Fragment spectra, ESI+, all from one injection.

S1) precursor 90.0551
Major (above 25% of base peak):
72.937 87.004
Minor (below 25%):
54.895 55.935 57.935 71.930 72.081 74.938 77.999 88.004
The ion is C3H8NO2+. Some main peaks are unassigned, so the spectrum may be mixed. The spectrum may be mixed. Observed at 91 s. Energy setting: 57.

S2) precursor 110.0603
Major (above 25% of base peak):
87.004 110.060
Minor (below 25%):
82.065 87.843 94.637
The ion is C6H8NO+. This scan alone may not settle the call. The spectrum may be mixed. Observed at 94 s. Energy setting: 57.

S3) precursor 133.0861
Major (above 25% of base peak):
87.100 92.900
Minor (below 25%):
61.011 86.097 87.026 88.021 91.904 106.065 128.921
No confident formula. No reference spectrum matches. The spectrum may be mixed. Observed at 95 s. Energy setting: 57.

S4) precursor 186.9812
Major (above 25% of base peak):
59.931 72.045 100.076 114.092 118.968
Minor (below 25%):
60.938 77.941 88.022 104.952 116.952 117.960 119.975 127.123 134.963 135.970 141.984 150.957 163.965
Reads as inorganic or metal-containing ion. Observed at 95 s. Energy setting: 57.

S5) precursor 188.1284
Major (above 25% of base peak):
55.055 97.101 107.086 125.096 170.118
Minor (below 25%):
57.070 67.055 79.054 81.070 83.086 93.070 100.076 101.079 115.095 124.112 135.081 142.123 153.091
[M+H]+ of C9H17NO3; best candidate, uncertain: 9-amino-9-oxononanoic acid, NC(=O)CCCCCCCC(=O)O. Class: Fatty Acyls. Observed at 97 s. Energy setting: 57.
Annotated peaks: 170.118: C9H16NO2+ | 153.091: C9H13O2+ | 142.123: C8H16NO+ | 135.081: C9H11O+ | 125.096: C8H13O+ | 124.112: C8H14N+ | 107.086: C8H11+ | 100.076: C5H10NO+ | 97.101: C7H13+ | 93.070: C7H9+ | 83.086: C6H11+ | 81.070: C6H9+ | 79.054: C6H7+ | 67.055: C5H7+ | 57.070: C4H9+ | 55.055: C4H7+
Ranked candidates for C9H17NO3 [M+H]+: 50% 9-amino-9-oxononanoic acid, NC(=O)CCCCCCCC(=O)O | 7% 8-amino-7-oxononanoic acid, CC(N)C(=O)CCCCCC(=O)O | 5% 8-amino-2-methyl-8-oxooctanoic acid, CC(CCCCCC(N)=O)C(=O)O | 38% other

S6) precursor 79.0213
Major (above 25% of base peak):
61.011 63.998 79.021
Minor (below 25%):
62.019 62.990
Best structure, with high confidence: Dimethyl sulfoxide, C[S+](C)[O-] (C2H6OS, [M+H]+). Observed at 98 s. Energy setting: 57.
Annotated peaks: 79.021: precursor | 61.011: C2H5S+
Ranked candidates for C2H6OS [M+H]+: 90% Dimethyl sulfoxide, C[S+](C)[O-] | 10% other

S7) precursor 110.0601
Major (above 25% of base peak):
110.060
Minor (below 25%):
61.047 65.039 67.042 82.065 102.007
Likely formula C6H7NO ([M+H]+, ion C6H8NO+). The spectrum may be mixed. Observed at 98 s. Energy setting: 57.
Annotated peaks: 110.060: precursor | 82.065: C5H8N+ | 65.039: C5H5+
Ranked candidates for C6H7NO [M+H]+: 23% 6-Methyl-3-hydroxypyridine, Cc1ccc(O)cn1 | 77% other

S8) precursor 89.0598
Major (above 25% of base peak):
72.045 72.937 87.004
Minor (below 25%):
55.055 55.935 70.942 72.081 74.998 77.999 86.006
The ion is C4H9O2+. This scan alone may not settle the call. Some main peaks are unassigned, so the spectrum may be mixed. The spectrum may be mixed. Observed at 98 s. Energy setting: 57.

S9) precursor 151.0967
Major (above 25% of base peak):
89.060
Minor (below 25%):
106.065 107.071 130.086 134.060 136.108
Likely Triethylene glycol, OCCOCCOCCO (C6H14O4, [M+H]+). Class: Organooxygen compounds. Observed at 100 s. Energy setting: 57.
Annotated peaks: 107.071: C4H11O3+ | 89.060: C4H9O2+ (*CCOCCO)
Ranked candidates for C6H14O4 [M+H]+: 81% Triethylene glycol, OCCOCCOCCO | 19% other

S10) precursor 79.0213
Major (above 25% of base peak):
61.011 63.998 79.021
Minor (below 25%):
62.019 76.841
Best structure, with high confidence: Dimethyl sulfoxide, C[S+](C)[O-] (C2H6OS, [M+H]+). Observed at 102 s. Energy setting: 57.
Annotated peaks: 79.021: precursor | 61.011: C2H5S+
Ranked candidates for C2H6OS [M+H]+: 90% Dimethyl sulfoxide, C[S+](C)[O-] | 10% other

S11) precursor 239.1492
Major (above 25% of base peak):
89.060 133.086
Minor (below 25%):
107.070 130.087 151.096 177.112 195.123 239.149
Likely pentaethylene glycol, OCCOCCOCCOCCOCCO (C10H22O6, [M+H]+). Class: Organooxygen compounds. Observed at 104 s. Energy setting: 57.
Annotated peaks: 239.149: precursor | 177.112: C8H17O4+ (*CCOCCOCCOCCO) | 151.096: C6H15O4+ (*OCCOCCOCCO) | 133.086: C6H13O3+ (*CCOCCOCCO) | 89.060: C4H9O2+ (*CCOCCO)
Ranked candidates for C10H22O6 [M+H]+: 90% pentaethylene glycol, OCCOCCOCCOCCOCCO | 10% other

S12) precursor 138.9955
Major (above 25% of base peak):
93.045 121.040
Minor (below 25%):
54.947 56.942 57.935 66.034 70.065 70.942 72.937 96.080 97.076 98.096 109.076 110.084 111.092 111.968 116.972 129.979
Reads as inorganic or metal-containing ion. This scan alone may not settle the call. The spectrum may be mixed. Observed at 106 s. Energy setting: 57.

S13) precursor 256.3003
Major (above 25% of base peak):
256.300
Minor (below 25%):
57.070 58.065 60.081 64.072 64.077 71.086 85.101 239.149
[M]+ of C17H38N; probably Trimethyltetradecylammonium, CCCCCCCCCCCCCC[N+](C)(C)C or a near isomer. Class: Organonitrogen compounds. Observed at 106 s. Energy setting: 57.
Annotated peaks: 256.300: precursor | 85.101: C6H13+ | 71.086: C5H11+ | 60.081: C3H10N+ | 58.065: C3H8N+ | 57.070: C4H9+
Ranked candidates for C17H38N [M]+: 47% Trimethyltetradecylammonium, CCCCCCCCCCCCCC[N+](C)(C)C | 53% other

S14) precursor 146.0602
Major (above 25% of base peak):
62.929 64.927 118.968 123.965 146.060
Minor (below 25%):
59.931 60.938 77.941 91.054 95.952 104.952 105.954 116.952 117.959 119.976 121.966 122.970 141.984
Reads as inorganic or metal-containing ion. The spectrum may be mixed. Observed at 107 s. Energy setting: 57.

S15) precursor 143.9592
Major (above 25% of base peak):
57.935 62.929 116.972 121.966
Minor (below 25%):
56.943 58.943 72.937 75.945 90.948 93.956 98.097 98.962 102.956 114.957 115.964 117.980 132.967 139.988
Reads as inorganic or metal-containing ion. Observed at 110 s. Energy setting: 57.

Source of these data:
Study organism: Eggerthella lenta
MS platform: Thermo Q Exactive HF hybrid Orbitrap
This injection: material: Bacterial culture supernatant; time: 44; arg group: HR; chromatography: HILIC; ACQUITY UPLC BEH Amide (150 x 2.1mm,1.7um); time point: TP3; sample: HR_2243_TP3i_2
Title: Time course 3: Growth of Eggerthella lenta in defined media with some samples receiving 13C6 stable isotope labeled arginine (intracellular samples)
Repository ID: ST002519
